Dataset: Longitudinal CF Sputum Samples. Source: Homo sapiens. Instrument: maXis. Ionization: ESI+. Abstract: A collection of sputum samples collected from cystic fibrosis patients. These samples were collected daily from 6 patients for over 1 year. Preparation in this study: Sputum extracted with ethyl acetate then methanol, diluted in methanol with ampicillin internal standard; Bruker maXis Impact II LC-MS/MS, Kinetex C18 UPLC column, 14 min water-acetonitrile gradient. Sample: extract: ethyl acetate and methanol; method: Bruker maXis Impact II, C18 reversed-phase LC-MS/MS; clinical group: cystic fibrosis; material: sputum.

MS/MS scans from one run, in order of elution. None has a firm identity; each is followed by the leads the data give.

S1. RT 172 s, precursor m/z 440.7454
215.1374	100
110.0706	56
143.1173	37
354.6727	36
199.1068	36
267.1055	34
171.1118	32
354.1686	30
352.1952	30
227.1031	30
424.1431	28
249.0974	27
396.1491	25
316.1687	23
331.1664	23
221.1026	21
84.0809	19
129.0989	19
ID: Small ions: 143.1173 C7H15N2O+, 110.0706 C5H8N3+, 84.0809 C5H10N+. Possible markers: 110.0706 (histidine immonium), 84.0809 (lysine or pipecolate immonium).

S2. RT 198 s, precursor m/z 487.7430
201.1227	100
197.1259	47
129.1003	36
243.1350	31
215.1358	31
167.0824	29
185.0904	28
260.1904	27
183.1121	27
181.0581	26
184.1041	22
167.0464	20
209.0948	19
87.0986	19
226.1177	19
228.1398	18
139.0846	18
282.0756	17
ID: No annotation.

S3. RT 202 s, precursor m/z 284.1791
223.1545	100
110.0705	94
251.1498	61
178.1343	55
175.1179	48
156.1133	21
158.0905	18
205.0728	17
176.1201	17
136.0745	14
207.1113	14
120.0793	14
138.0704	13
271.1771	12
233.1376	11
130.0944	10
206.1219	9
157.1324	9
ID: Small ions: 120.0793 C8H10N+, 110.0705 C5H8N3+. Possible markers: 110.0705 (histidine immonium).

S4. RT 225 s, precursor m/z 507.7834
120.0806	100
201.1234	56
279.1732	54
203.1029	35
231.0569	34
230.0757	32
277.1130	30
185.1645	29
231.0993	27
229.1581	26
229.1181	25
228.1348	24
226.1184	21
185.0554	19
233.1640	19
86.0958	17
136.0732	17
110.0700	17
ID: Small ions: 120.0806 C8H10N+, 110.0700 C5H8N3+, 86.0958 C5H12N+. Possible markers: 120.0806 (phenylalanine immonium), 110.0700 (histidine immonium), 86.0958 (leucine or isoleucine immonium).

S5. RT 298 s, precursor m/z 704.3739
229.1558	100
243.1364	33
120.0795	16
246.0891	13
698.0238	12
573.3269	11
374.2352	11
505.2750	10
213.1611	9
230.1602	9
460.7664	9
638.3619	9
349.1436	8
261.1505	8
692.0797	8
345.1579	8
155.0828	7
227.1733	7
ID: Small ions: 120.0795 C8H10N+. Possible markers: 120.0795 (phenylalanine immonium).

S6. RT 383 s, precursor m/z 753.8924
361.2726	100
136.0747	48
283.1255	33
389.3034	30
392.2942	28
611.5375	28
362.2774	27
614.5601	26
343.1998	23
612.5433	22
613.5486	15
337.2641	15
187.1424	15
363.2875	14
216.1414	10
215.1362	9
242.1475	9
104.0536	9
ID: Unknown.

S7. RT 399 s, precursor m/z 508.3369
184.0729	100
104.1082	32
364.2948	21	C19H43NO3P+
98.9828	14	H4O4P+
506.3540	14
125.0026	11
365.3003	11
313.2688	9
102.0552	8	C4H8NO2+
222.0157	8	C6H9NO6P+
95.1065	8
337.2688	8
247.2381	7
113.0813	7
314.3190	7
174.1386	7
359.9335	7
372.2318	7
ID: Likely the lipid LPC 17:1 (C25H50NO7P, [M+H]+).

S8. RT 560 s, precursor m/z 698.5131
339.2884	100	C21H39O3+
337.2723	28	C21H37O3+
364.2615	28	C25H34NO+
184.0780	20
561.5229	15	C37H69O3+
266.2805	11
185.0758	11
308.3004	9
279.2750	7
335.2622	7
338.2792	6	C17H41NO3P+
81.0684	6
135.1144	5
365.2633	5
125.1064	5
186.0791	5
340.2923	4
93.0689	4
ID: Ion C39H73NO7P+, likely [M+H]+ of C39H72NO7P; structure open. Class: Glycerophospholipids.
